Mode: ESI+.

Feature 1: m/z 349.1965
main peaks (10-100%): 70.0660 [C4H8N+], 72.0810 [C4H10N+], 86.0965 [C5H12N+], 120.0823, 150.0914 [C9H12NO+ (C6H17NO6 lost)], 173.1289 [C8H17N2O2+ (C7H12O5 lost)], 186.1127 [C9H16NO3+ (C6H13NO4 lost)], 201.1267 [C14H17O+ (CH12N2O6 lost)], 249.1638, 267.1377, 295.1643 [C15H23N2O4+ (3 H2O lost)], 296.1682, 313.1802
other peaks (0-10%): 84.0452 [C4H6NO+], 102.0560 [C4H8NO2+], 104.0536, 130.0514, 147.0782, 152.1094, 168.1044, 230.0826, 315.1591
Call: C15H29N2O7+; most likely C15H28N2O7 as [M+H]+. No structure assigned. Class: Carboxylic acids and derivatives. A better scan would help confirm this. Confidence 0.87. Retention 0.6 min.

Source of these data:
Sample origin: Mus musculus
MS platform: Q Exactive
Treatment: intermittent hypoxia and hypercapnia
Time: age 13.5 weeks
Method: RPLC positive mode Q Exactive
Health: obstructive sleep apnea model
Genotype: Ldlr knockout
Material: feces
Medium: high-fat diet
Project: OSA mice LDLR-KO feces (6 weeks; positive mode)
